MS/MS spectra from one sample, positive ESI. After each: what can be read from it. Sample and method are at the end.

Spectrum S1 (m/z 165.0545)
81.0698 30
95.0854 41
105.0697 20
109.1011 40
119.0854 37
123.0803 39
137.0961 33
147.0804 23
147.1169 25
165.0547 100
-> Ion formula C9H9O3+; adduct and structure open. RT 9.1 min.

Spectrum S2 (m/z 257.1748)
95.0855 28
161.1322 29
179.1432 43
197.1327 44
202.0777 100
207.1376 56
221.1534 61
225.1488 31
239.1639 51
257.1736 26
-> Ion C14H25O4+, likely [M+H]+ of C14H24O4; structure open. (p = 0.87). RT 9.1 min.
Fragment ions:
  95.0855 C7H11+
  161.1322 C12H17+ (loss of C2H8O4)
  179.1432 C12H19O+ (loss of C2H6O3)
  207.1376 C13H19O2+ (loss of CH6O2)
  221.1534 C14H21O2+ (loss of 2 H2O)
  225.1488 C13H21O3+ (loss of CH4O)
  239.1639 C14H23O3+ (loss of H2O)
  257.1736 C14H25O4+ precursor

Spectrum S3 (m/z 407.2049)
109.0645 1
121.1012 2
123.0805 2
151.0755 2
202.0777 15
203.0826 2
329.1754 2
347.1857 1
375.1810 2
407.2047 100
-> By mass alone: 151.0755 C9H11O2+, 123.0805 C8H11O+, 121.1012 C9H13+, 109.0645 C7H9O+. Formula: undetermined. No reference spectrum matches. RT 9.1 min.

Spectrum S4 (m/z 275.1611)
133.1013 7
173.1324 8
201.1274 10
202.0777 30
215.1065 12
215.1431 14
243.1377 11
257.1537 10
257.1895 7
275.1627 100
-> Ion formula probably C15H24NaO3+. Another ion of the same compound would help confirm this. (p = 0.74). RT 9.1 min.
Fragment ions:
  133.1013 C10H13+
  173.1324 C13H17+
  201.1274 C14H17O+ (loss of CH7NaO2)
  215.1431 C15H19O+ (loss of H5NaO2)
  275.1627 C15H24NaO3+ precursor

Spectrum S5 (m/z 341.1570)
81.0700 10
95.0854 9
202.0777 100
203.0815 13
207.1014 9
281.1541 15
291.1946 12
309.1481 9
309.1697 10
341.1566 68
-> By mass alone: 95.0854 C7H11+, 81.0700 C6H9+. Formula: undetermined. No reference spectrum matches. RT 9.1 min.

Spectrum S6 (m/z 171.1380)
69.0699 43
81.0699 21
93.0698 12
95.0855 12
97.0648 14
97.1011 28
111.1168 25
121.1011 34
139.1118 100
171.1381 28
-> A weak lead: FA 9:1 methyl ester, C10H18O2, [M+H]+. (p = 0.52). RT 9.2 min.
Fragment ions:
  69.0699 C5H9+
  81.0699 C6H9+ (loss of C4H10O2)
  93.0698 C7H9+ (loss of C3H10O2)
  95.0855 C7H11+ (loss of C3H8O2)
  97.0648 C6H9O+ (loss of C4H10O)
  97.1011 C7H13+ (loss of C3H6O2)
  111.1168 C8H15+ (loss of C2H4O2)
  121.1011 C9H13+ (loss of CH6O2)
  139.1118 C9H15O+ (loss of CH4O)
  171.1381 C10H19O2+ precursor

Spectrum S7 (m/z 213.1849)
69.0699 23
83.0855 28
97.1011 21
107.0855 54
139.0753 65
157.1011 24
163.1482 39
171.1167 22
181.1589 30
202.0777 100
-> Ion C13H25O2+, likely [M+H]+ of C13H24O2; structure open. RT 9.2 min.

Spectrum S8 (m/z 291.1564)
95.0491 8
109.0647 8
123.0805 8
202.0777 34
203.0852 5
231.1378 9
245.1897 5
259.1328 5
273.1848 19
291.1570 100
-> Ion formula probably C15H24NaO4+. Another ion of the same compound would help confirm this. (p = 0.86). RT 9.2 min.
Fragment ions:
  95.0491 C6H7O+
  109.0647 C7H9O+
  123.0805 C8H11O+
  231.1378 C15H19O2+ (loss of H5NaO2)
  291.1570 C15H24NaO4+ precursor

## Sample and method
Listed for the study as a whole: Synechococcus, environmental samples
Mass spectrometer: Orbitrap Exploris 480
Material: DOM extract with medium algal extract (15 ug)
Method: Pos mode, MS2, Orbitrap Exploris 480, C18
Study: DOM Interlab Ring Trial LCMS - Lab 26
